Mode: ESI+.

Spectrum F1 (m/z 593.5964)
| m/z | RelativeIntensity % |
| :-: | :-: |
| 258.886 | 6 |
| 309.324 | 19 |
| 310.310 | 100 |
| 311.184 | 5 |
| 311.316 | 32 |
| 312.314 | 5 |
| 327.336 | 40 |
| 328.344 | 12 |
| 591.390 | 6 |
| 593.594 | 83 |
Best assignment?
[M+H]+ of C38H76N2O2; probably CCCCCCCCCCCCCCCCCC(=O)NCCNC(=O)CCCCCCCCCCCCCCCCC or a near isomer. Class: Fatty Acyls. (p = 0.71). Retention time: 778 s.
Chance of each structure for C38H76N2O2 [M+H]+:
CCCCCCCCCCCCCCCCCC(=O)NCCNC(=O)CCCCCCCCCCCCCCCCC, p=0.71
not listed, p=0.29

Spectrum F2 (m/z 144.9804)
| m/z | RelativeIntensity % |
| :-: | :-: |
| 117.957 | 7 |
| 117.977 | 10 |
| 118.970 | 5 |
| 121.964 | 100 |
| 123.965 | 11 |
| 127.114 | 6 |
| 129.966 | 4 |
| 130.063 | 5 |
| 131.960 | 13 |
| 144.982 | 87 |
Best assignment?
Reads as inorganic or metal-containing ion. (p = 0.80). Retention time: 780 s.

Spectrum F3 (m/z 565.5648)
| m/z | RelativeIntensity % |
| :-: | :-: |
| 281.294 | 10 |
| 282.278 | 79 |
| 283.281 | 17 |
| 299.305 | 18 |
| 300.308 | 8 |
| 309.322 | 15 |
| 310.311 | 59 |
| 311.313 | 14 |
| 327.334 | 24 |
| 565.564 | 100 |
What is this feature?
[M+H]+ of C36H72N2O2; probably N-[2-(hexadecanoylamino)ethyl]octadecanamide, CCCCCCCCCCCCCCCCCC(=O)NCCNC(=O)CCCCCCCCCCCCCCC or a near isomer. (p = 0.72). Retention time: 781 s.
Chance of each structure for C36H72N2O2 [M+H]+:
N-[2-(hexadecanoylamino)ethyl]octadecanamide, CCCCCCCCCCCCCCCCCC(=O)NCCNC(=O)CCCCCCCCCCCCCCC, p=0.72
not listed, p=0.28

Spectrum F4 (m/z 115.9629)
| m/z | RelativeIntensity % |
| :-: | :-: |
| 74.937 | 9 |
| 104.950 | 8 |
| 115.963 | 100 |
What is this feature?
Reads as inorganic or metal-containing ion. A better scan would help confirm this. (p = 0.77). Retention time: 783 s.

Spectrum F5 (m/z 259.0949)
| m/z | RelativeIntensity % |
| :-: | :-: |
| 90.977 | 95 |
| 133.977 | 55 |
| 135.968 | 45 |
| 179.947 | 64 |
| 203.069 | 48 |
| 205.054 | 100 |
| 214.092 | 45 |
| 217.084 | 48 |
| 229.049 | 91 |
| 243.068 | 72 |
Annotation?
Neutral losses: C2H2O to 217.084. Retention time: 787 s.

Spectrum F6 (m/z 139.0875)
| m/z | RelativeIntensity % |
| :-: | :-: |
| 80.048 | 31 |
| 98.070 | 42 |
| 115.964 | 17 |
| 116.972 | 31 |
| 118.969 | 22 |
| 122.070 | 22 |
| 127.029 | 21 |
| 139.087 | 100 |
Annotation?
Best ion formula, uncertain: C7H11N2O+. A better scan would help confirm this. Retention time: 792 s.

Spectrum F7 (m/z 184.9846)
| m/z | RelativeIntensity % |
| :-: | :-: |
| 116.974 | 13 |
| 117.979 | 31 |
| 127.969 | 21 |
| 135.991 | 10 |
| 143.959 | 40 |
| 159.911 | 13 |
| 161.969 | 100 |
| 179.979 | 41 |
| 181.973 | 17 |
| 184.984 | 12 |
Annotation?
Reads as inorganic or metal-containing ion. (p = 0.80). Retention time: 797 s.

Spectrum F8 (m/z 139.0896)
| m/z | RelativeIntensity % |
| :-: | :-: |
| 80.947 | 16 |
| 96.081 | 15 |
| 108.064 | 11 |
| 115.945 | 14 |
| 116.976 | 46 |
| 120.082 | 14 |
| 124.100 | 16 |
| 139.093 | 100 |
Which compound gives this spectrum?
Unassigned. Retention time: 799 s.

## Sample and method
Organism or sample type: Citrus sinensis
Acquired on: maXis 4G
Preparation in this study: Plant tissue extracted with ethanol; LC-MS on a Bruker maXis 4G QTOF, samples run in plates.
Strain: Temple
Material: Leaf
Hlb disease rating: 3
Genotype: rootstock: Cleopatra Mandarin
Title: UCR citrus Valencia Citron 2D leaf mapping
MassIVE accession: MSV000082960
